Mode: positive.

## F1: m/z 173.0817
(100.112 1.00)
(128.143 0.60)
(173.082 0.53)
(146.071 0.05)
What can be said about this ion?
Tentative composition C9H9N4+. This spectrum alone may not be enough to confirm it. Much of the strong signal is not assigned to this ion. Eluted at 0.3 min.

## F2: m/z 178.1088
(178.109 1.00) = C8H12N5+ (precursor)
(136.087 0.47) = C7H10N3+ (loss of CH2N2)
(137.082 0.29) = C6H9N4+ (loss of C2H3N)
(154.097 0.11)
(161.082 0.06) = C8H9N4+ (loss of NH3)
(110.072 0.05) = C5H8N3+ (loss of C3H4N2)
(95.061 0.04) = C5H7N2+ (loss of C3H5N3)
(151.097 0.03) = C7H11N4+ (loss of HCN)
(149.082 0.02) = C7H9N4+ (loss of CH3N)
What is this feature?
Tentative composition C8H12N5+. A better scan would help confirm this. Eluted at 0.3 min.

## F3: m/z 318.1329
(318.133 1.00) = C17H20NO5+ (precursor)
(272.091 0.59)
(290.102 0.47) = C15H16NO5+ (loss of C2H4)
(163.099 0.18) = C10H13NO+•
(199.133 0.09)
(228.101 0.07) = C14H14NO2+ (loss of C3H6O3)
(200.107 0.06) = C13H14NO+ (loss of C4H6O4)
(244.096 0.06) = C14H14NO3+ (loss of C3H6O2)
(244.060 0.05) = C13H10NO4+ (loss of C4H10O)
(229.143 0.05)
(91.055 0.03) = C7H7+
(262.108 0.03) = C14H16NO4+ (loss of C3H4O)
(286.107 0.03) = C16H16NO4+ (loss of CH4O)
(254.081 0.03) = C15H12NO3+ (loss of C2H8O2)
What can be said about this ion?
Ion C17H20NO5+, likely [M+H]+ of C17H19NO5; structure open. Eluted at 0.7 min.

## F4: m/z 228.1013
(228.102 1.00) = C14H14NO2+ (precursor)
(200.107 0.29) = C13H14NO+ (loss of CO)
(172.112 0.21) = C12H14N+ (loss of C2O2)
(199.099 0.16) = C13H13NO+•
(198.091 0.09) = C13H12NO+ (loss of CH2O)
(200.070 0.06) = C12H10NO2+ (loss of C2H4)
(185.083 0.06) = C12H11NO+•
(184.076 0.06) = C12H10NO+ (loss of C2H4O)
(170.117 0.04)
(172.076 0.02) = C11H10NO+ (loss of C3H4O)
(100.076 0.02)
(213.078 0.01)
Which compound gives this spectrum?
Ion C14H14NO2+, likely [M+H]+ of C14H13NO2; structure open. Eluted at 0.7 min.

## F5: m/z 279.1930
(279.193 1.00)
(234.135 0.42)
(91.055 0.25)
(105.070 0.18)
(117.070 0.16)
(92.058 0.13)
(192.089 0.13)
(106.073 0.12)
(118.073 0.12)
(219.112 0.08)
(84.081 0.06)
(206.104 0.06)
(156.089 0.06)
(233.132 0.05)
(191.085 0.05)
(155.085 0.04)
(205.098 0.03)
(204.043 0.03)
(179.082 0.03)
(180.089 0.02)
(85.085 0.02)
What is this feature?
Tentative composition C20H24N+. What was isolated is the M+1 isotope of that ion. Eluted at 0.7 min.

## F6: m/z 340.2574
(322.248 1.00)
(340.259 0.62) = C18H34N3O3+ (precursor)
(209.165 0.49) = C12H21N2O+ (loss of C6H13NO2)
(96.081 0.22) = C6H10N+
(114.092 0.21) = C6H12NO+
(227.175 0.20) = C12H23N2O2+ (loss of C6H11NO)
(113.108 0.11) = C6H13N2+
(226.191 0.05) = C12H24N3O+ (loss of C6H10O2)
What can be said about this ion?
The ion is C18H34N3O3+. Class: Lactams. Eluted at 0.7 min.

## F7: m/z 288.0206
(157.015 1.00)
(156.011 0.83) = C6H6NO2S+ (loss of C4H5ClN2O)
(109.048 0.50)
(108.045 0.46) = C6H6NO+ (loss of C4H5ClN2O2S)
(288.020 0.44) = C10H11ClN3O3S+ (precursor)
(93.053 0.28)
(92.050 0.26) = C6H6N+ (loss of C4H5ClN2O3S)
(132.014 0.14)
(159.010 0.13) = C4H5N3O2S+•
(158.007 0.10)
(133.018 0.07)
(111.064 0.05)
Best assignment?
The ion is C10H11ClN3O3S+. Eluted at 0.7 min.

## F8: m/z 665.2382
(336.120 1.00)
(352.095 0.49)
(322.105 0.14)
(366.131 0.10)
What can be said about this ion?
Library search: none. Tentative formulas, best first: C39H37O10+ (95% of fragment height). Eluted at 0.8 min.

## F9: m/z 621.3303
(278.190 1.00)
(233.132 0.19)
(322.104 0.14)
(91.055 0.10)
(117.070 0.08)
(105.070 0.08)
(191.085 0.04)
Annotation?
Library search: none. Tentative formulas, best first: C31H49N4O7S+ (100% of fragment height). Eluted at 0.8 min.

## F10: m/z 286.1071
(268.096 1.00) = C16H14NO3+ (loss of H2O)
(286.107 0.30) = C16H16NO4+ (precursor)
(157.015 0.17)
(156.011 0.14)
(109.048 0.09)
(108.045 0.08) = C6H6NO+ (loss of C10H10O3)
(93.053 0.05)
(92.050 0.04) = C6H6N+ (loss of C10H10O4)
What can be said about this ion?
[M+H]+ of C16H15NO4; best candidate, uncertain: Coumarin 343, O=C(O)c1cc2cc3c4c(c2oc1=O)CCCN4CCC3. Eluted at 0.8 min.
Possible structures for C16H15NO4 [M+H]+ (probability): Coumarin 343, O=C(O)c1cc2cc3c4c(c2oc1=O)CCCN4CCC3 51% | other 49%

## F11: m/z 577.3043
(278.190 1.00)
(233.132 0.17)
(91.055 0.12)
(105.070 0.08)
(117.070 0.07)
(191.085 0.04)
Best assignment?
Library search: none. Tentative formulas, best first: C29H45N4O6S+ (100% of fragment height). Eluted at 0.9 min.

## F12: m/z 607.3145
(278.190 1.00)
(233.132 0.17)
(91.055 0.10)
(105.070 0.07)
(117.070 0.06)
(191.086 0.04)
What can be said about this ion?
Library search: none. No confident formula. Eluted at 0.9 min.

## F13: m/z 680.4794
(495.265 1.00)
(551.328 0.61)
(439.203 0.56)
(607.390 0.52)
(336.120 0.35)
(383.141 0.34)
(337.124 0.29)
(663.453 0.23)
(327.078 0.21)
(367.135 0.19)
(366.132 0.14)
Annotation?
The ion is C42H67NO4P+. Eluted at 1.0 min.

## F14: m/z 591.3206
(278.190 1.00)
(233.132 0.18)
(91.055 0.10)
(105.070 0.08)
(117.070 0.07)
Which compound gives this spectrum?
Tentative composition C38H43N2O4+. Eluted at 1.0 min.

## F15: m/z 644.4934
(89.060 1.00) = C4H9O2+
(133.086 0.45) = C6H13O3+
(85.102 0.20) = C6H13+
(268.098 0.11)
(177.112 0.09) = C8H17O4+
(117.092 0.09) = C6H13O2+
(87.045 0.08) = C4H7O2+
(135.004 0.06)
(257.246 0.04)
Best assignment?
[M+NH4]+ of C32H66O11; a weak lead is CCCCCCCCCCCCOCCOCCOCCOCCOCCOCCOCCOCCOCCOCCO or something close to it. Class: Organooxygen compounds. Eluted at 1.1 min.
Possible structures for C32H66O11 [M+NH4]+ (probability): CCCCCCCCCCCCOCCOCCOCCOCCOCCOCCOCCOCCOCCOCCO 37% | other 63%

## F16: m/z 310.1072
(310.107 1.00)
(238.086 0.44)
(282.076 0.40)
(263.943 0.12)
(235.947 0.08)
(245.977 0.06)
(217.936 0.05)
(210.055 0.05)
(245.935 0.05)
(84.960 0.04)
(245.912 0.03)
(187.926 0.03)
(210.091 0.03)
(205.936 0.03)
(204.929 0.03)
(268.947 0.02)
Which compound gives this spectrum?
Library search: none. Tentative formulas, best first: C18H16NO4+ (36% of fragment height). Top candidate: [M+H]+ of C18H15NO4. If C18H16NO4+: fragments: 282.076 C16H12NO4+, 238.086 C15H12NO2+, 210.091 C14H12NO+, 210.055 C13H8NO2+. Precursor loses C2H4 to 282.076. Eluted at 1.1 min.

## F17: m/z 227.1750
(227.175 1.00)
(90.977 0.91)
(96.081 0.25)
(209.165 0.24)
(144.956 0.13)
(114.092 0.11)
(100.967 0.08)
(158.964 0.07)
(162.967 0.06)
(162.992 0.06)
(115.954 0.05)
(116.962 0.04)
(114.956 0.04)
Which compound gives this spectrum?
Tentative composition C12H23N2O2+. Another ion of the same compound would help confirm this. Eluted at 1.1 min.

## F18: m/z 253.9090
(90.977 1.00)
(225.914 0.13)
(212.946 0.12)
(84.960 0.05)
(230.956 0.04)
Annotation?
Likely inorganic or metal-containing ion. Eluted at 1.4 min.

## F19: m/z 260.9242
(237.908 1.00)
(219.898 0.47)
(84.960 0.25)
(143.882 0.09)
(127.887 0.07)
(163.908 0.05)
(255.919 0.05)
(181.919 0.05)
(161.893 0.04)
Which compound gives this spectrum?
Likely inorganic or metal-containing ion. Eluted at 1.6 min.

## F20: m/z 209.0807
(84.960 1.00)
(149.060 0.74) = C9H9O2+ (loss of C2H4O2)
(177.054 0.61) = C10H9O3+ (loss of CH4O)
(121.065 0.21) = C8H9O+ (loss of C3H4O3)
(195.065 0.20) = C10H11O4+ (loss of CH2)
(125.986 0.20)
(85.964 0.15)
(93.070 0.14) = C7H9+ (loss of C4H4O4)
(126.990 0.12)
(209.081 0.11) = C11H13O4+ (precursor)
(143.997 0.11)
(191.070 0.10) = C11H11O3+ (loss of H2O)
(131.049 0.08) = C9H7O+ (loss of C2H6O3)
(159.044 0.07) = C10H7O2+ (loss of CH6O2)
(135.044 0.06) = C8H7O2+ (loss of C3H6O2)
(102.970 0.06)
(145.000 0.06)
(91.055 0.05) = C7H7+ (loss of C4H6O4)
(107.050 0.04) = C7H7O+ (loss of C4H6O3)
Identity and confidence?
The ion is C11H13O4+. Eluted at 3.3 min.

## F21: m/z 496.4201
(89.060 1.00)
(133.086 0.47)
(85.102 0.12) = C6H13+
(283.175 0.08) = C12H27O7+
(309.949 0.08)
(479.393 0.08)
(177.112 0.07)
(309.916 0.05)
(476.123 0.05)
(83.086 0.05) = C6H11+
(268.177 0.05)
(385.404 0.05) = C25H53O2+ (loss of CH5NO5)
What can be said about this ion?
[M+NH4]+ of C26H54O7; a weak lead is 3,6,9,12,15,18-Hexaoxadotriacontan-1-ol, CCCCCCCCCCCCCCOCCOCCOCCOCCOCCOCCO or something close to it. Eluted at 6.6 min.
Possible structures for C26H54O7 [M+NH4]+ (probability): 3,6,9,12,15,18-Hexaoxadotriacontan-1-ol, CCCCCCCCCCCCCCOCCOCCOCCOCCOCCOCCO 56% | other 44%

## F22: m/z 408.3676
(89.060 1.00)
(133.086 0.35)
(195.123 0.22) = C8H19O5+
(391.341 0.20)
(85.102 0.14) = C6H13+
(177.112 0.06)
(309.950 0.06)
(309.908 0.05)
(151.096 0.05) = C6H15O4+
(97.101 0.04) = C7H13+
Which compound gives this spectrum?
[M+NH4]+ of C22H46O5; a weak lead is 2-[2-[2-(2-tetradecoxyethoxy)ethoxy]ethoxy]ethanol, CCCCCCCCCCCCCCOCCOCCOCCOCCO or something close to it. Class: Organooxygen compounds. Eluted at 6.7 min.
Possible structures for C22H46O5 [M+NH4]+ (probability): 2-[2-[2-(2-tetradecoxyethoxy)ethoxy]ethoxy]ethanol, CCCCCCCCCCCCCCOCCOCCOCCOCCO 37% | other 63%

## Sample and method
MS platform: Q Exactive
Method: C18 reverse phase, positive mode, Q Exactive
Run type: pooled QC
Project: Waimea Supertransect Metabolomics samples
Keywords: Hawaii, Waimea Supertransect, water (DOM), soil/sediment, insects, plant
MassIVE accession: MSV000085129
